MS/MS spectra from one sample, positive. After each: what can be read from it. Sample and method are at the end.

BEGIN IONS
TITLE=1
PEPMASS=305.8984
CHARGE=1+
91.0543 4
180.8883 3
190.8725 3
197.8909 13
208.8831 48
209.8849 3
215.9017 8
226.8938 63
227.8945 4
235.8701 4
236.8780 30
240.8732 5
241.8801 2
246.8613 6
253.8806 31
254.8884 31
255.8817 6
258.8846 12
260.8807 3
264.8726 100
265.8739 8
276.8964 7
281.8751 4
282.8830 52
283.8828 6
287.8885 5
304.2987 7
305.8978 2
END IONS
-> Likely inorganic or metal-containing ion. Estimated probability 0.80. Elutes at 3.0 min.

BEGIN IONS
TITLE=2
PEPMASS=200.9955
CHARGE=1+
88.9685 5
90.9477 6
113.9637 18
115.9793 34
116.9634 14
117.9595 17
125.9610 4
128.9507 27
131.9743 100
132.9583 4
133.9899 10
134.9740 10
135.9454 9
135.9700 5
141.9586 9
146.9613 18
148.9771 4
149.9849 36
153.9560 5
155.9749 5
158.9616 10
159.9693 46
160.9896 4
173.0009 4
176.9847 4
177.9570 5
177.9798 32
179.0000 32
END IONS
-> Likely inorganic or metal-containing ion. Estimated probability 0.80. Elutes at 3.0 min.

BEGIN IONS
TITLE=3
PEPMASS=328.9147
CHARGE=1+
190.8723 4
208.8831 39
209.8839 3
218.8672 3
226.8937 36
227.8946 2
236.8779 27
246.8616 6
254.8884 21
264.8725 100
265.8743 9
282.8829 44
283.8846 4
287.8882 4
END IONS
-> Likely inorganic or metal-containing ion. Estimated probability 0.80. Elutes at 3.0 min.

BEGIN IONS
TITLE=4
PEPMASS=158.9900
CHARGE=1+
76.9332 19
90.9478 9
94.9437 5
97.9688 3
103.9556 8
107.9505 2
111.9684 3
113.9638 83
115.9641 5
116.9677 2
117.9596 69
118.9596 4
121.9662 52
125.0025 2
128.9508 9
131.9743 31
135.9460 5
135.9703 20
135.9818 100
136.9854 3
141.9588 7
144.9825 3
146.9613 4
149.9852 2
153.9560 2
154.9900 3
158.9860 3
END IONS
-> Likely inorganic or metal-containing ion. Estimated probability 0.80. Elutes at 2.9 min.

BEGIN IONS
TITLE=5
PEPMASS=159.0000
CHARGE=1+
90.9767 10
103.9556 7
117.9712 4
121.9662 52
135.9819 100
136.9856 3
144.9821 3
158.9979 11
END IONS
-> Likely inorganic or metal-containing ion. Estimated probability 0.80. Elutes at 2.8 min.

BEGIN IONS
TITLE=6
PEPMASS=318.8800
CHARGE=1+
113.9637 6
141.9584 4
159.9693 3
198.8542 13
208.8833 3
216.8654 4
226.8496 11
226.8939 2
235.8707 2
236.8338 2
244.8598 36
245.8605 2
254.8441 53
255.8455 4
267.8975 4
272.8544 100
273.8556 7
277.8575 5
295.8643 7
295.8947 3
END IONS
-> Likely inorganic or metal-containing ion. Estimated probability 0.80. Elutes at 3.0 min.

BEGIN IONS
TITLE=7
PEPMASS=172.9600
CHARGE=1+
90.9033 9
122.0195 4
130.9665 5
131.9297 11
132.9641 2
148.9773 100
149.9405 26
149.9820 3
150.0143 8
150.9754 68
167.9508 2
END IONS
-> Likely inorganic or metal-containing ion. Estimated probability 0.80. Elutes at 2.9 min.

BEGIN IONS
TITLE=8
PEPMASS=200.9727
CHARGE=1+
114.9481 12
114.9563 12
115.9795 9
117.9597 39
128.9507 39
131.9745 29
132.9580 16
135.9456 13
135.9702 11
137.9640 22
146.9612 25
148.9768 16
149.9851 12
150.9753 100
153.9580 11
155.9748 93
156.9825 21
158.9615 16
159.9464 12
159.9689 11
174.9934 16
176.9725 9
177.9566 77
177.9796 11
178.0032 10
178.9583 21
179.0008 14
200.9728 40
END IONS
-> Likely inorganic or metal-containing ion. Estimated probability 0.80. Elutes at 2.9 min.

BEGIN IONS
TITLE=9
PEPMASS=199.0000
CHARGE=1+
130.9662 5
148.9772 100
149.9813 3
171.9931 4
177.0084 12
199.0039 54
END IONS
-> Likely inorganic or metal-containing ion. A better scan would help confirm this. Estimated probability 0.78. Elutes at 2.8 min.

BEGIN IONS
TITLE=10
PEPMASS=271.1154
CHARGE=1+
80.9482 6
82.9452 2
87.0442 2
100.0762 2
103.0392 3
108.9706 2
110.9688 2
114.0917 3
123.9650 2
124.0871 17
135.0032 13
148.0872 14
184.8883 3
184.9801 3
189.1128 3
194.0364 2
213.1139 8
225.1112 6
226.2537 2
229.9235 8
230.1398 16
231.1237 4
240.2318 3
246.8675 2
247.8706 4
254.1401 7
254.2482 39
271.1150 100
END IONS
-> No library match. Formula: undetermined. Precursor loses CH2O2 to 225.1112. Elutes at 2.9 min.

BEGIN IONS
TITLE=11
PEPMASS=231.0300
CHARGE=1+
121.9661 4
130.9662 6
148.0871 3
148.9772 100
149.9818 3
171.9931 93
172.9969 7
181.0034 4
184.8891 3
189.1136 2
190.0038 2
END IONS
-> Likely iron adduct ion: FeC6H13N3O3+. Estimated probability 0.72. Elutes at 2.8 min.

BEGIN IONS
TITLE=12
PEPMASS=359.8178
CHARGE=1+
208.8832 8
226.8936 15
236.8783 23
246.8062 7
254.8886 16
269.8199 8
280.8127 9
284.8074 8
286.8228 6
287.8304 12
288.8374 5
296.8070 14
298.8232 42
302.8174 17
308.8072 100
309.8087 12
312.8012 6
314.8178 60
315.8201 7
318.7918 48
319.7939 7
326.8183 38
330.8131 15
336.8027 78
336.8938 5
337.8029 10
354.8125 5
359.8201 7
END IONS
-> Likely inorganic or metal-containing ion. Estimated probability 0.80. Elutes at 3.0 min.

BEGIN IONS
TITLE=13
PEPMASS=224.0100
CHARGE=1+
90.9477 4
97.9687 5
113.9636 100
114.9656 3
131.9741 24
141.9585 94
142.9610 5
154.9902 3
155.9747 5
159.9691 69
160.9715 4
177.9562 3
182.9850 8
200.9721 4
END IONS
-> Likely inorganic or metal-containing ion. Estimated probability 0.80. Elutes at 3.0 min.

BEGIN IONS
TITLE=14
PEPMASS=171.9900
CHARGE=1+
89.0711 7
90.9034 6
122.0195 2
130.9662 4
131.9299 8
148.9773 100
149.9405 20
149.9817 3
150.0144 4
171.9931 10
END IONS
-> Likely inorganic or metal-containing ion. Estimated probability 0.80. Elutes at 2.9 min.

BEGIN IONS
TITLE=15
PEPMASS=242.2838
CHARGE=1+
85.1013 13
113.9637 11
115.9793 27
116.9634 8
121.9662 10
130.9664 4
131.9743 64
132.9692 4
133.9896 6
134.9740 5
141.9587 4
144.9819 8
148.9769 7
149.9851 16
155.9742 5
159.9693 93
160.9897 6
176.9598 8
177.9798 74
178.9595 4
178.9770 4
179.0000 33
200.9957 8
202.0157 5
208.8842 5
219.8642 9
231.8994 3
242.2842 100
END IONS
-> Tentative composition C16H36N+. A better scan would help confirm this. Much of the strong signal is not assigned to this ion. Elutes at 3.0 min.

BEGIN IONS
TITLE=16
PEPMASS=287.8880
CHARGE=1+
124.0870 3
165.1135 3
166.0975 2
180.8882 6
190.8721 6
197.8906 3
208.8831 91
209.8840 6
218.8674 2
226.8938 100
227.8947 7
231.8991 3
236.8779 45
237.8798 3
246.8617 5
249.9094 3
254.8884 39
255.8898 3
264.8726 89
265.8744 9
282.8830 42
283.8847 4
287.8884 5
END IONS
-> Likely inorganic or metal-containing ion. Estimated probability 0.80. Elutes at 3.0 min.

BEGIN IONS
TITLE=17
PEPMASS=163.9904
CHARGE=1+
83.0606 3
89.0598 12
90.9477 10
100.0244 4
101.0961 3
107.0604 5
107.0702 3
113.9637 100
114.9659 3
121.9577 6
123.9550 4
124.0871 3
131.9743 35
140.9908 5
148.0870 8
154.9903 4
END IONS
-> Likely inorganic or metal-containing ion. Estimated probability 0.80. Elutes at 3.0 min.

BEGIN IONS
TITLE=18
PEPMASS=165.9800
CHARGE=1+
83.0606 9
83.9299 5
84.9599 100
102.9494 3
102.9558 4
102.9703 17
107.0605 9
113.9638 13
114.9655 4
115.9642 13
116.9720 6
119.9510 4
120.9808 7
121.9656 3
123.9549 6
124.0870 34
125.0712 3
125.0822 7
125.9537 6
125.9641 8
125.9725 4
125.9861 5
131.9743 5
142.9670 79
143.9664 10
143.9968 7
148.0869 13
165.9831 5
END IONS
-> Likely inorganic or metal-containing ion. Estimated probability 0.80. Elutes at 3.0 min.

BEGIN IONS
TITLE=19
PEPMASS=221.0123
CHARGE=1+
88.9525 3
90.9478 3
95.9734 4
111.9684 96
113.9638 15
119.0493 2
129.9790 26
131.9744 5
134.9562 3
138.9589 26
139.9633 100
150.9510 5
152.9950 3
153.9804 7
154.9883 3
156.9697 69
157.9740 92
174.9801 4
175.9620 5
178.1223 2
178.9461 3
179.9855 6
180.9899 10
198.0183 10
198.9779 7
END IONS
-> Likely inorganic or metal-containing ion. Estimated probability 0.80. Elutes at 3.0 min.

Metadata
Mass spectrometer: Q Exactive
Run type: blank
Data set: ONR RatStudy
Keywords: Sleep Deprivation
